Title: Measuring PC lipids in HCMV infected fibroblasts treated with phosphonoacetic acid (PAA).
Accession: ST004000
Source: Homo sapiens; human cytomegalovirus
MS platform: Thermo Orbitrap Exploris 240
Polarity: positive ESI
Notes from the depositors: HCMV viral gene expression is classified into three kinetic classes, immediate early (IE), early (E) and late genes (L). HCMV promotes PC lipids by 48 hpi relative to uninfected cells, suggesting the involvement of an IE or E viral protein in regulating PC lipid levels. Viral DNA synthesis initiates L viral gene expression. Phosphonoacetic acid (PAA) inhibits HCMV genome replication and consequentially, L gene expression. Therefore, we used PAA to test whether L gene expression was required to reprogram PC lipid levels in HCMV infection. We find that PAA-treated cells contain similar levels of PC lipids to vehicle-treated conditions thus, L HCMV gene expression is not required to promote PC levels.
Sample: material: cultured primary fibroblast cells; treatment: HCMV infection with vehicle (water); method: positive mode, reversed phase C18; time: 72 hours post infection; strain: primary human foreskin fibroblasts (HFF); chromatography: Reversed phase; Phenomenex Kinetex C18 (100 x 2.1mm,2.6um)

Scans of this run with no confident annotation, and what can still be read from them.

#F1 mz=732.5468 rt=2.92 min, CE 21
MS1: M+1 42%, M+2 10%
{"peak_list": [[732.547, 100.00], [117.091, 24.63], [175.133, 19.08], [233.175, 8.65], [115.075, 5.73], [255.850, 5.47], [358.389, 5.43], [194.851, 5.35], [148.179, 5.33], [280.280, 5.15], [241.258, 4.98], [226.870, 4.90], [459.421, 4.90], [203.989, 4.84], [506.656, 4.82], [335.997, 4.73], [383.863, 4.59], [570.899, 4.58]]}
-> The ion is C36H78NO13+. This scan alone may not settle the call.

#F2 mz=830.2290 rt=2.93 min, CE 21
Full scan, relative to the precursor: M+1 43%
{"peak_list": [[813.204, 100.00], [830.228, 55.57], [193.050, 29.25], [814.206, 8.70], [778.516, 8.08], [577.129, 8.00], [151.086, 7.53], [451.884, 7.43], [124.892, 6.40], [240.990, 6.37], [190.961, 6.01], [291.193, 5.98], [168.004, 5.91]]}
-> Tentatively O=C1OCCOCCOC(=O)c2ccc(cc2)C(=O)OCCOC(=O)c2ccc(cc2)C(=O)OCCOC(=O)c2ccc(cc2)C(=O)OCCOC(=O)c2ccc1cc2 (C42H36O17, [M+NH4]+). Confidence 0.51.
Peak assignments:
830.228: C42H40NO17+ precursor
813.204: C42H37O17+ loss of NH3
193.050: C10H9O4+
Possible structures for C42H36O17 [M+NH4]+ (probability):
51% O=C1OCCOCCOC(=O)c2ccc(cc2)C(=O)OCCOC(=O)c2ccc(cc2)C(=O)OCCOC(=O)c2ccc(cc2)C(=O)OCCOC(=O)c2ccc1cc2
49% not listed

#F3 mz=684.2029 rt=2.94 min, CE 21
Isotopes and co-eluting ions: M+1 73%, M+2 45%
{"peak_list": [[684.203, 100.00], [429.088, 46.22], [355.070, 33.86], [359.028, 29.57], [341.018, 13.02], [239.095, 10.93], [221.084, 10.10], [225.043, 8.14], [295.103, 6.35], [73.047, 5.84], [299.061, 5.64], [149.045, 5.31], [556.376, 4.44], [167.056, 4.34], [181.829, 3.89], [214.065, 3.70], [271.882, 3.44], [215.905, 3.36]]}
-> Reads as siloxane background ion. Confidence 0.95.

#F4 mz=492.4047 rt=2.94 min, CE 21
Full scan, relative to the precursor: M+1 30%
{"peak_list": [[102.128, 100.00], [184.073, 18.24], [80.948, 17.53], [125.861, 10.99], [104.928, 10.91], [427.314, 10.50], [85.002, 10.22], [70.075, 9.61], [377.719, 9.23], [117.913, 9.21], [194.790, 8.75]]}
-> Tentative composition C30H54NO4+. Confidence 0.51.
Peak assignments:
184.073: C9H12O4+•
102.128: C6H16N+

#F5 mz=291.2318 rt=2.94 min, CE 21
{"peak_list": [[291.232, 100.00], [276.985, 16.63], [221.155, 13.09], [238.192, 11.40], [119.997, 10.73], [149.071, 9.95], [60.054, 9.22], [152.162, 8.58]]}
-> Tentative composition C19H31O2+. This scan alone may not settle the call. The spectrum may be mixed.

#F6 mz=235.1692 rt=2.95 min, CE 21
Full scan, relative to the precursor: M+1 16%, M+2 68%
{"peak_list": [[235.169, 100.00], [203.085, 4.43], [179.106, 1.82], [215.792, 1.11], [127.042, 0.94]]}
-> Tentative composition C15H23O2+.

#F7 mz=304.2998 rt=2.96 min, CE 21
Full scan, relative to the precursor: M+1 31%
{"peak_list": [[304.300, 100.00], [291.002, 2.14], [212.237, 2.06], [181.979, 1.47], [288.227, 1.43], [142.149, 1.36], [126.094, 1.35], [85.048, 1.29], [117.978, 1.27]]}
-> Tentative composition C21H38N+.

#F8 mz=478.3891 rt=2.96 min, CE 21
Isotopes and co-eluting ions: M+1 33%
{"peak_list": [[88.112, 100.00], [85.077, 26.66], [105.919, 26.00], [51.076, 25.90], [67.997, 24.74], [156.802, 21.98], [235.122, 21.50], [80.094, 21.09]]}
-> Tentative composition C29H52NO4+. Some main peaks are unassigned, so the spectrum may be mixed.

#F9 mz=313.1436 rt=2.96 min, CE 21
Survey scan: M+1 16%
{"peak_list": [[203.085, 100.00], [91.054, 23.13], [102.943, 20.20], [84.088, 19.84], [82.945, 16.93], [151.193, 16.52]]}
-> Tentative composition C19H21O4+. Confidence 0.74.
Peak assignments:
203.085: C16H11+
91.054: C7H7+

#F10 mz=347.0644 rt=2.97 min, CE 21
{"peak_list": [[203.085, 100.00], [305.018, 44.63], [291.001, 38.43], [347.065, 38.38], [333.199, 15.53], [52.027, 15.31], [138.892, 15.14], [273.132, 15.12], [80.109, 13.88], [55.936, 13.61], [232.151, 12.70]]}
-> Precursor loses C3H6 to 305.018, C4H8 to 291.001. Candidate ion formulas, none certain: C18H20BrO2+ (46% of fragment height).

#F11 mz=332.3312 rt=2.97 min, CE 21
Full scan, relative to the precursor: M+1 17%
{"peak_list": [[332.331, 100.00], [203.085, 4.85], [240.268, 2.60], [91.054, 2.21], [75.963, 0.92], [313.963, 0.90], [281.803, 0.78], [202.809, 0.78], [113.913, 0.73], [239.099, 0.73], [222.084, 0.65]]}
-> The ion is C23H42N+. This scan alone may not settle the call.

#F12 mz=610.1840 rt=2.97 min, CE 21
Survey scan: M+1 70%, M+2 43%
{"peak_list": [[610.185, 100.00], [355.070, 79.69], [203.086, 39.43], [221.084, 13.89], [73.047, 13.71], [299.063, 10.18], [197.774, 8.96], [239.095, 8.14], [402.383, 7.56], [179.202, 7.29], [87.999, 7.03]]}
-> Reads as siloxane background ion. This scan alone may not settle the call. Confidence 0.93.

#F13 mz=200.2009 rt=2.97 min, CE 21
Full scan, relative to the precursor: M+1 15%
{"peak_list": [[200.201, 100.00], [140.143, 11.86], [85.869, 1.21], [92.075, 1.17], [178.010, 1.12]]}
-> Likely formula C12H25NO ([M+H]+, ion C12H26NO+). Confidence 0.78.
Peak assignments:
200.201: C12H26NO+ precursor
140.143: C9H18N+ loss of C3H8O

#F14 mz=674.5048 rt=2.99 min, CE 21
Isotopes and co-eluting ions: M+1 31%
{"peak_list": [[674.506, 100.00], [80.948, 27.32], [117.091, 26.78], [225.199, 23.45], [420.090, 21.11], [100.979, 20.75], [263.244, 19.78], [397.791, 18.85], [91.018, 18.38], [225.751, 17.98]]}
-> The ion is C33H72NO12+. This scan alone may not settle the call. Some main peaks are unassigned, so the spectrum may be mixed.

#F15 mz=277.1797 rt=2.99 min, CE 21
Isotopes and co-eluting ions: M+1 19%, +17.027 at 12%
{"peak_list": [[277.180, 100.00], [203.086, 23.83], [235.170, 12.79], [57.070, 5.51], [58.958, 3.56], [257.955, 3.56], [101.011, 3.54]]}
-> The ion is C17H25O3+. This scan alone may not settle the call.

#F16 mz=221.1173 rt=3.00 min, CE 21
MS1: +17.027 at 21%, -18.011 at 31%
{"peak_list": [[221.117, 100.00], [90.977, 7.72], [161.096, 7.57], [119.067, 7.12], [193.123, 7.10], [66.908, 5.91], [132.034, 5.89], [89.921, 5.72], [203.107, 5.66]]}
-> Tentative composition C13H17O3+.

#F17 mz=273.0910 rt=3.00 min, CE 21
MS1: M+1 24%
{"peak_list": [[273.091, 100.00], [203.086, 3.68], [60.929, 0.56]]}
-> Tentative composition C19H13O2+. This scan alone may not settle the call. Confidence 0.82.
Peak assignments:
273.091: C19H13O2+ precursor
203.086: C16H11+ loss of C3H2O2

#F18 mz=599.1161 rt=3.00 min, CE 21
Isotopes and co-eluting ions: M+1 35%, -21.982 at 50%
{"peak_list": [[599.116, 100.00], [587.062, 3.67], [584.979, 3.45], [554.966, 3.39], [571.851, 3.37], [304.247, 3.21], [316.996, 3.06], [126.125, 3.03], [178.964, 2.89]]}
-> Tentative composition C30H24NaO12+. Another ion of the same compound would help confirm this.

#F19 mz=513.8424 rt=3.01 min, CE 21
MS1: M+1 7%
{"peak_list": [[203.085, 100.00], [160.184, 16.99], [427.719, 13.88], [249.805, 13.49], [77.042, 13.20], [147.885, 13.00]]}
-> Reads as inorganic or metal-containing ion. This scan alone may not settle the call. Confidence 0.78.

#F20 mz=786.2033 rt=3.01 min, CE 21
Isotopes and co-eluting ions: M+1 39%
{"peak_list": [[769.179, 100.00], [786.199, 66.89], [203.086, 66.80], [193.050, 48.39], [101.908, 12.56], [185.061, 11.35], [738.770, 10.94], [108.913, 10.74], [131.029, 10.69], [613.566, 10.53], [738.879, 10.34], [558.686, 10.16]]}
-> Tentative composition C40H36NO16+. This scan alone may not settle the call.

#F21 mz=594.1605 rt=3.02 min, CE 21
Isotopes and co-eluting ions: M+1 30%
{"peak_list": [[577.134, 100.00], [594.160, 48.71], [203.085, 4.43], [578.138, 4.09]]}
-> Tentative composition C30H28NO12+. Confidence 0.72.
Peak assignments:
594.160: C30H28NO12+ precursor
577.134: C30H25O12+ loss of NH3
203.085: C16H11+

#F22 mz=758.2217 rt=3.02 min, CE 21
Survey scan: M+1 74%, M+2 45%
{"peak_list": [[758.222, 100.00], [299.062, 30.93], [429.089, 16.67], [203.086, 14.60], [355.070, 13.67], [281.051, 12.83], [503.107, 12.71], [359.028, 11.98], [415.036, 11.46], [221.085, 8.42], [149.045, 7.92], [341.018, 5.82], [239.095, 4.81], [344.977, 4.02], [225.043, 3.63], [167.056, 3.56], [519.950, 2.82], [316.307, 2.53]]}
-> Unassigned.

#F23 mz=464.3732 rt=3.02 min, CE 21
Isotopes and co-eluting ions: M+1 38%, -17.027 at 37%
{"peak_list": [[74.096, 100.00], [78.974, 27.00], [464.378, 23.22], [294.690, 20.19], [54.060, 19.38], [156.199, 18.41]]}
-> Tentative composition C28H50NO4+. This scan alone may not settle the call. Confidence 0.87.
Peak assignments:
464.378: C28H50NO4+ precursor
74.096: C4H12N+

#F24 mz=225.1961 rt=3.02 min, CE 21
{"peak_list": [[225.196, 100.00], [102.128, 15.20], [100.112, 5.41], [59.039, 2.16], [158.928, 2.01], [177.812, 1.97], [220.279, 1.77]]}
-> Tentatively Dicyclohexylurea, O=C(NC1CCCCC1)NC1CCCCC1 (C13H24N2O, [M+H]+). Confidence 0.53.
Peak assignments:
225.196: C13H25N2O+ precursor
102.128: C6H16N+
100.112: C6H14N+
Possible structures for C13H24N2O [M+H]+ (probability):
53% Dicyclohexylurea, O=C(NC1CCCCC1)NC1CCCCC1
47% not listed

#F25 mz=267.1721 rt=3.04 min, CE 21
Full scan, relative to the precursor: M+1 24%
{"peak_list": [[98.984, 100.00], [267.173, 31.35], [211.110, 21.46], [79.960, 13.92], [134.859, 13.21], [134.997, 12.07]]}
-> [M+H]+ of C12H27O4P; a weak lead is Tributyl phosphate, CCCCOP(=O)(OCCCC)OCCCC or something close to it. Likely class: Organic phosphoric acids and derivatives. Confidence 0.62.
Peak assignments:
267.173: C12H28O4P+ precursor
211.110: C8H20O4P+ loss of C4H8
98.984: H4O4P+
Possible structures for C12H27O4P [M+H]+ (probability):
41% Tributyl phosphate, CCCCOP(=O)(OCCCC)OCCCC
59% not listed
